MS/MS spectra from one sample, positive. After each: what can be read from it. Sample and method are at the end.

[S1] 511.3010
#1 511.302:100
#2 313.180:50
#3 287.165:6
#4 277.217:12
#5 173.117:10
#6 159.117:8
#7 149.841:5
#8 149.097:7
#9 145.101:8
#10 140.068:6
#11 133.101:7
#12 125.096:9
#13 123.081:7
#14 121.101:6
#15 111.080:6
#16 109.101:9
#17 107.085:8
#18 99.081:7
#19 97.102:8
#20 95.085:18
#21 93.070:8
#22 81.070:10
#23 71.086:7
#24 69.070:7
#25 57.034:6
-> Small ions: 159.117 C12H15+, 149.097 C10H13O+, 145.101 C11H13+, 133.101 C10H13+, 123.081 C8H11O+, 121.101 C9H13+, 109.101 C8H13+, 107.085 C8H11+, 99.081 C6H11O+, 97.102 C7H13+, 95.085 C7H11+, 93.070 C7H9+, 81.070 C6H9+, 71.086 C5H11+, 69.070 C5H9+, 57.034 C3H5O+. Retention 256 s.

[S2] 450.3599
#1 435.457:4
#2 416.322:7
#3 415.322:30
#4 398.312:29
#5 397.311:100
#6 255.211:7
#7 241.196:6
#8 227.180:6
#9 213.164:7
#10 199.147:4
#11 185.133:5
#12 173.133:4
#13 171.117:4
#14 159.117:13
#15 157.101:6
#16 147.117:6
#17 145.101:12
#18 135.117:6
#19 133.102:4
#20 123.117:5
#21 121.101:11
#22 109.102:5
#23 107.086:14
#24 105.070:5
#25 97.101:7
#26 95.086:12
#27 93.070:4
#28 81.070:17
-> Ion C27H48NO4+, likely [M+NH4]+ of C27H44O4; structure open. Retention 264 s.
Chance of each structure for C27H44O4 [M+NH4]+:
3beta,7alpha-Dihydroxy-5-cholestenoate, CC(CCCC(C)C1CCC2C3C(O)C=C4CC(O)CCC4(C)C3CCC12C)C(=O)O, p=0.17
CC(CCCC(C)C1CCC2C3=CCC4CC(O)CCC4(C)C3CC(O)C21C)C(=O)O (in silico), p=0.03
not listed, p=0.80
Peaks:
81.070 C6H9+
93.070 C7H9+
95.086 C7H11+
97.101 C7H13+
105.070 C8H9+
107.086 C8H11+
109.102 C8H13+
121.101 C9H13+
123.117 C9H15+
133.102 C10H13+
135.117 C10H15+
145.101 C11H13+
147.117 C11H15+
157.101 C12H13+
159.117 C12H15+
171.117 C13H15+
173.133 C13H17+
185.133 C14H17+
199.147 C15H19+
213.164 C16H21+
227.180 C17H23+
241.196 C18H25+
397.311 C27H41O2+ loss of 2 H2O + NH3
415.322 C27H43O3+ loss of H2O + NH3

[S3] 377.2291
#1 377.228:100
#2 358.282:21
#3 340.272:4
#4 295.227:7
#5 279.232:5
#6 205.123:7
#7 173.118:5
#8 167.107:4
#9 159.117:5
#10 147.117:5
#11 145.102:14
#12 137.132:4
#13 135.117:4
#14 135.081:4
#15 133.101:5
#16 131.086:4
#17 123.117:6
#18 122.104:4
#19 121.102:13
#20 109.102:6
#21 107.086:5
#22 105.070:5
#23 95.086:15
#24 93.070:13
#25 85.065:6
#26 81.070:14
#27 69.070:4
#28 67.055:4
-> Best ion formula, uncertain: C20H34NaO5+. This ion alone may not settle the call. Retention 265 s.
Peaks:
67.055 C5H7+
69.070 C5H9+
81.070 C6H9+
85.065 C5H9O+
93.070 C7H9+
95.086 C7H11+
105.070 C8H9+
107.086 C8H11+
109.102 C8H13+
121.102 C9H13+
123.117 C9H15+
131.086 C10H11+
133.101 C10H13+
135.081 C9H11O+
135.117 C10H15+
137.132 C10H17+
145.102 C11H13+
147.117 C11H15+
159.117 C12H15+
167.107 C10H15O2+
173.118 C9H17O3+
205.123 C13H17O2+ loss of C7H17NaO3
279.232 C18H31O2+ loss of C2H3NaO3
295.227 C18H31O3+ loss of C2H3NaO2
377.228 C20H34NaO5+ (precursor)

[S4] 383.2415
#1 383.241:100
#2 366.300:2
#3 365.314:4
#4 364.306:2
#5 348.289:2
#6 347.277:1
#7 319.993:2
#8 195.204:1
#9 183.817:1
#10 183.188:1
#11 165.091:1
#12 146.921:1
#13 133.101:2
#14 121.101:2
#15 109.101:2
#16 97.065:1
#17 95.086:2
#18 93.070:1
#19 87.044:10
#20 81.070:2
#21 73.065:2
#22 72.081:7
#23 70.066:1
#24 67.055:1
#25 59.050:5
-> Small ions: 133.101 C10H13+, 121.101 C9H13+, 109.101 C8H13+, 97.065 C6H9O+, 95.086 C7H11+, 93.070 C7H9+, 87.044 C4H7O2+, 81.070 C6H9+, 73.065 C4H9O+, 72.081 C4H10N+, 70.066 C4H8N+, 67.055 C5H7+, 59.050 C3H7O+. Retention 259 s.

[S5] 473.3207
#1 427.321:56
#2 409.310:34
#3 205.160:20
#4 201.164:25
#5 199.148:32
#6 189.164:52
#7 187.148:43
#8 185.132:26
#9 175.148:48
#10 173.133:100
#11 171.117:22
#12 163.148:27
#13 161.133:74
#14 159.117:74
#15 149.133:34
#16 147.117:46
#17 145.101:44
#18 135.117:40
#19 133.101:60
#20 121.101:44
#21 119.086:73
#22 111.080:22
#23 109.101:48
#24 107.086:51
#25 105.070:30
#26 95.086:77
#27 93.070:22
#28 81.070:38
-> Formula candidates: C36H41+ 0.24. Small ions: 173.133 C13H17+, 171.117 C13H15+, 163.148 C12H19+, 161.133 C12H17+, 159.117 C12H15+, 149.133 C11H17+, 147.117 C11H15+, 145.101 C11H13+, 135.117 C10H15+, 133.101 C10H13+, 121.101 C9H13+, 119.086 C9H11+, 109.101 C8H13+, 107.086 C8H11+, 105.070 C8H9+, 95.086 C7H11+, 93.070 C7H9+, 81.070 C6H9+. Retention 263 s.

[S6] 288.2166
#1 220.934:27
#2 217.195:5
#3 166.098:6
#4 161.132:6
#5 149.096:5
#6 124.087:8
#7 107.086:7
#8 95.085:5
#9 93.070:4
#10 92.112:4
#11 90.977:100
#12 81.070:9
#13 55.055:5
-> Best ion formula, uncertain: C15H30NO4+. A better scan would help confirm this. Some main peaks are unassigned, so the spectrum may be mixed. Retention 263 s.

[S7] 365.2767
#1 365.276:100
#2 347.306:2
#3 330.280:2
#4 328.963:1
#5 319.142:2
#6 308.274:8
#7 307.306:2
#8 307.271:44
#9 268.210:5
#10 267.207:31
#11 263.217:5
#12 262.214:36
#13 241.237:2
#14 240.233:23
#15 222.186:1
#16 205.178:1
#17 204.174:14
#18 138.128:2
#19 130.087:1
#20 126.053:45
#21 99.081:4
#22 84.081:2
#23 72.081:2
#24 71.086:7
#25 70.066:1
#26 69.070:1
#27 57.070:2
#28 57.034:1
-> Tentatively Lauramidopropyl betaine, CCCCCCCCCCCC(=O)NCCC[N+](C)(C)CC(=O)[O-] or a related isomer (C19H38N2O3, [M+Na]+). This ion alone may not settle the call. Retention 256 s.
Peaks:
57.070 C4H9+
71.086 C5H11+
72.081 C4H10N+
84.081 C5H10N+
99.081 C6H11O+
126.053 C4H9NNaO2+
138.128 C9H16N+
240.233 C15H30NO+ loss of C4H8NNaO2
262.214 C15H29NNaO+ loss of C4H9NO2
267.207 C15H27N2O2+ loss of C4H11NaO
307.271 C17H36N2NaO+ loss of C2H2O2
365.276 C19H38N2NaO3+ (precursor)

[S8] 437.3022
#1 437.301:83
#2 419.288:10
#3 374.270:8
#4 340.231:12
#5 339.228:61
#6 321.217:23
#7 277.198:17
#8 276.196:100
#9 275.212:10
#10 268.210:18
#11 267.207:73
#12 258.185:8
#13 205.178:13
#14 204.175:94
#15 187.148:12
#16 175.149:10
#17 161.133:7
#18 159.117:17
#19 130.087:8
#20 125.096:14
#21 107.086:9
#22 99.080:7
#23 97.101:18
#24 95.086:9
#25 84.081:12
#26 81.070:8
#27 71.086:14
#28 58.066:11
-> Best ion formula, uncertain: C24H41N2O5+. Retention 257 s.
Peaks:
58.066 C3H8N+
71.086 C5H11+
81.070 C6H9+
84.081 C5H10N+
95.086 C7H11+
97.101 C7H13+
99.080 C6H11O+
107.086 C8H11+
125.096 C8H13O+
130.087 C6H12NO2+
159.117 C12H15+
161.133 C12H17+
175.149 C13H19+
187.148 C14H19+
204.175 C14H22N+
258.185 C17H24NO+ loss of C7H17NO4
267.207 C15H27N2O2+ loss of C9H14O3
275.212 C17H27N2O+ loss of C7H14O4
276.196 C17H26NO2+ loss of C7H15NO3
321.217 C18H29N2O3+ loss of C6H12O2
339.228 C18H31N2O4+ loss of C6H10O
374.270 C23H36NO3+ loss of CH5NO2
437.301 C24H41N2O5+ (precursor)

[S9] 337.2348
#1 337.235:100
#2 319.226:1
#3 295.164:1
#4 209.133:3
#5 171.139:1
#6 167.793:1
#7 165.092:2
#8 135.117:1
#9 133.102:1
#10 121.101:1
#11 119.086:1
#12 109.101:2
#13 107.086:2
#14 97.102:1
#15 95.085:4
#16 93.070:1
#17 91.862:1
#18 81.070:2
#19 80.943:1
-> Best ion formula, uncertain: C18H34NaO4+. Retention 258 s.
Chance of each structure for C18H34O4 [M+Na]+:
18-hydroxy-(9,10)-epoxy-octadecanoate, O=C(O)CCCCCCCC1OC1CCCCCCCCO, p=0.19
8-hydroxy-8-(3-octyloxiran-2-yl)octanoic acid, CCCCCCCCC1OC1C(O)CCCCCCC(=O)O, p=0.04
8-[3-(2-hydroxyoctyl)oxiran-2-yl]octanoic acid, CCCCCCC(O)CC1OC1CCCCCCCC(=O)O, p=0.03
not listed, p=0.74
Peaks:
81.070 C6H9+
93.070 C7H9+
95.085 C7H11+
97.102 C7H13+
107.086 C8H11+
109.101 C8H13+
119.086 C9H11+
121.101 C9H13+
133.102 C10H13+
135.117 C10H15+
165.092 C10H13O2+ loss of C8H21NaO2
171.139 C10H19O2+ loss of C8H15NaO2
337.235 C18H34NaO4+ (precursor)

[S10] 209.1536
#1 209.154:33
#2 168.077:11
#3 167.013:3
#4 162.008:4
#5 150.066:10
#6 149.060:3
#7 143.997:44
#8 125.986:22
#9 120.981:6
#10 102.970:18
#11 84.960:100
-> The ion is C13H21O2+. This ion alone may not settle the call. Some main peaks are unassigned, so the spectrum may be mixed. Retention 269 s.

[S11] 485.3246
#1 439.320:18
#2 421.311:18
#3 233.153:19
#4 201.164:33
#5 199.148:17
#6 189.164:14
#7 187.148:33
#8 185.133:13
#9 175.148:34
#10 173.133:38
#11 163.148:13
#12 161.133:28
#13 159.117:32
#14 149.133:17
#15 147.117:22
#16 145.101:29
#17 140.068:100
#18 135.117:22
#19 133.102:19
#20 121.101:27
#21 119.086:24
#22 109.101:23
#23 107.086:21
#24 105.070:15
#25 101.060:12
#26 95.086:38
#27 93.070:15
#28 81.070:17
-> The ion is C30H45O5+. Retention 264 s.
Peaks:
81.070 C6H9+
93.070 C7H9+
95.086 C7H11+
101.060 C5H9O2+
105.070 C8H9+
107.086 C8H11+
109.101 C8H13+
119.086 C9H11+
121.101 C9H13+
133.102 C10H13+
135.117 C10H15+
145.101 C11H13+
147.117 C11H15+
149.133 C11H17+
159.117 C12H15+
161.133 C12H17+
163.148 C12H19+
173.133 C13H17+
175.148 C13H19+
185.133 C14H17+
187.148 C14H19+
189.164 C14H21+
199.148 C15H19+
201.164 C15H21+
421.311 C29H41O2+ loss of CH2O2 + H2O
439.320 C29H43O3+ loss of CH2O2

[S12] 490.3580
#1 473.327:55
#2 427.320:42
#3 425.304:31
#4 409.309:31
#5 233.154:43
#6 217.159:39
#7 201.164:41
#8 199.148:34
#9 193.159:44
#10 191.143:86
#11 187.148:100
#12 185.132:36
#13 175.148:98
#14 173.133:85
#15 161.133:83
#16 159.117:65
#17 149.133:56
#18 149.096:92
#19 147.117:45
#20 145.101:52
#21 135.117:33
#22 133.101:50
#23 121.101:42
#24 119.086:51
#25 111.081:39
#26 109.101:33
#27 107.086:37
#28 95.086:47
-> Small ions: 173.133 C13H17+, 161.133 C12H17+, 159.117 C12H15+, 149.133 C11H17+, 149.096 C10H13O+, 147.117 C11H15+, 145.101 C11H13+, 135.117 C10H15+, 133.101 C10H13+, 121.101 C9H13+, 119.086 C9H11+, 111.081 C7H11O+, 109.101 C8H13+, 107.086 C8H11+, 95.086 C7H11+. Retention 256 s.

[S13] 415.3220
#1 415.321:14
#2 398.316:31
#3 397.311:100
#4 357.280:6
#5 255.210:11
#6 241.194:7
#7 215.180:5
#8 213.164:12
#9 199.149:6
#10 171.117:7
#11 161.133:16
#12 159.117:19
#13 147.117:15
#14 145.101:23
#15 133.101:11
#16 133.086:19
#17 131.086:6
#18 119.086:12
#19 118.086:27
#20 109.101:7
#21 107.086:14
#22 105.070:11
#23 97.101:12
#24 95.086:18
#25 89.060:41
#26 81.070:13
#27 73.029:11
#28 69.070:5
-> Likely trihydroxycholestanoic acid, CC(CCCC(C)C1CCC2C3C(O)CC4CC(O)CCC4(C)C3CC(O)C12C)C(=O)O or a close isomer (C27H46O5, [M+H-2H2O]+). Retention 264 s.
Chance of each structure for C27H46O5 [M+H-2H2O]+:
trihydroxycholestanoic acid, CC(CCCC(C)C1CCC2C3C(O)CC4CC(O)CCC4(C)C3CC(O)C12C)C(=O)O, p=0.20
CC(CCCC(C)C1CC(O)C2C3C(O)CC4CC(O)CCC4(C)C3CCC12C)C(=O)O, p=0.06
CCC1C(O)C2C(CC(O)C3(C)C(C(C)CC(C)C(=O)O)CCC23)C2(C)CCC(O)CC12, p=0.04
not listed, p=0.70
Peaks:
69.070 C5H9+
73.029 C3H5O2+
81.070 C6H9+
95.086 C7H11+
97.101 C7H13+
105.070 C8H9+
107.086 C8H11+
109.101 C8H13+
119.086 C9H11+
131.086 C10H11+
133.101 C10H13+
145.101 C11H13+
147.117 C11H15+
159.117 C12H15+
161.133 C12H17+
171.117 C13H15+
199.149 C15H19+
213.164 C16H21+
215.180 C16H23+
241.194 C18H25+ loss of C9H18O3
255.210 C19H27+ loss of C8H16O3
357.280 C24H37O2+ loss of C3H6O
397.311 C27H41O2+ loss of H2O
415.321 C27H43O3+ (precursor)

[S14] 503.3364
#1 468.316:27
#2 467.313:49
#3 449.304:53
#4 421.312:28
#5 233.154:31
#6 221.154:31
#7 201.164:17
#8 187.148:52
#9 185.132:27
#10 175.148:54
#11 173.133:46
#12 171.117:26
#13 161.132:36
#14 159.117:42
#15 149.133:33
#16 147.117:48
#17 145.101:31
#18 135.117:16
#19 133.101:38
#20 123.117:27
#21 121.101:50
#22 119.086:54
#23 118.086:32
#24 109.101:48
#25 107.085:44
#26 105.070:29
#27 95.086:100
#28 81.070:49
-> Ion C30H47O6+, likely [M+H]+ of C30H46O6; structure open. Retention 269 s.
Peaks:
81.070 C6H9+
95.086 C7H11+
105.070 C8H9+
107.085 C8H11+
109.101 C8H13+
119.086 C9H11+
121.101 C9H13+
123.117 C9H15+
133.101 C10H13+
135.117 C10H15+
145.101 C11H13+
147.117 C11H15+
149.133 C11H17+
159.117 C12H15+
161.132 C12H17+
171.117 C13H15+
173.133 C13H17+
175.148 C13H19+
185.132 C14H17+
187.148 C14H19+
201.164 C15H21+
221.154 C14H21O2+
233.154 C15H21O2+
421.312 C29H41O2+ loss of CH6O4
449.304 C30H41O3+ loss of 3 H2O

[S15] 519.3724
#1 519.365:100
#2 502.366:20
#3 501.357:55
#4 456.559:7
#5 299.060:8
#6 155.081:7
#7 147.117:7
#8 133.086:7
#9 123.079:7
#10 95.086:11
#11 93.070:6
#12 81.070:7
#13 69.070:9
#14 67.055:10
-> Small ions: 147.117 C11H15+, 95.086 C7H11+, 93.070 C7H9+, 81.070 C6H9+, 69.070 C5H9+, 67.055 C5H7+. Retention 269 s.

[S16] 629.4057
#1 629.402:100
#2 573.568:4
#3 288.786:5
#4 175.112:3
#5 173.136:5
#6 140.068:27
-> Best ion formula, uncertain: C35H58NaO8+. This ion alone may not settle the call. Retention 269 s.

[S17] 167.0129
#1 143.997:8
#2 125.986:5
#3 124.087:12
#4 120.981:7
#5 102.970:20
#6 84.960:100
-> Probably not a sample metabolite as such: calcium adduct ion, CaC5H7N2O2+. Retention 266 s.

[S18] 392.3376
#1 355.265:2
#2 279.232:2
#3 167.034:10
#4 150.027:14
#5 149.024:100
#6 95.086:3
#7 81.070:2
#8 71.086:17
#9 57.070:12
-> Small ions: 71.086 C5H11+, 57.070 C4H9+. Retention 265 s.

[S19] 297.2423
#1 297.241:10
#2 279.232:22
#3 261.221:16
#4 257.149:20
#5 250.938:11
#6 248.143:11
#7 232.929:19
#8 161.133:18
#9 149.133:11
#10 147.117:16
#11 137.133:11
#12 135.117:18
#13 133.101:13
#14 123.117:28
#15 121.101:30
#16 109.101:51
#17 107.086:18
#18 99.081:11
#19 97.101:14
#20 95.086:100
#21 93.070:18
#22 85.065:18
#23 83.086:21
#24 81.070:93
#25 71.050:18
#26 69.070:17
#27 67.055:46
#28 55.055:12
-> A weak lead: FA 18:1;O2, C18H34O4, [M+H-H2O]+. Retention 258 s.
Peaks:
55.055 C4H7+
67.055 C5H7+
69.070 C5H9+
71.050 C4H7O+
81.070 C6H9+
83.086 C6H11+
85.065 C5H9O+
93.070 C7H9+
95.086 C7H11+
97.101 C7H13+
99.081 C6H11O+ loss of C12H22O2
107.086 C8H11+ loss of C10H22O3
109.101 C8H13+ loss of C10H20O3
121.101 C9H13+ loss of C9H20O3
123.117 C9H15+ loss of C9H18O3
133.101 C10H13+ loss of C8H20O3
135.117 C10H15+ loss of C8H18O3
137.133 C10H17+ loss of C8H16O3
147.117 C11H15+ loss of C7H18O3
149.133 C11H17+ loss of C7H16O3
161.133 C12H17+ loss of C6H16O3
261.221 C18H29O+ loss of 2 H2O
279.232 C18H31O2+ loss of H2O
297.241 C18H33O3+ (precursor)

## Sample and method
Source: Mus musculus
MS platform: Q Exactive
Method: C18 UHPLC, Q Exactive, positive mode
Material: feces
Strain: C57BL/6N
Dataset: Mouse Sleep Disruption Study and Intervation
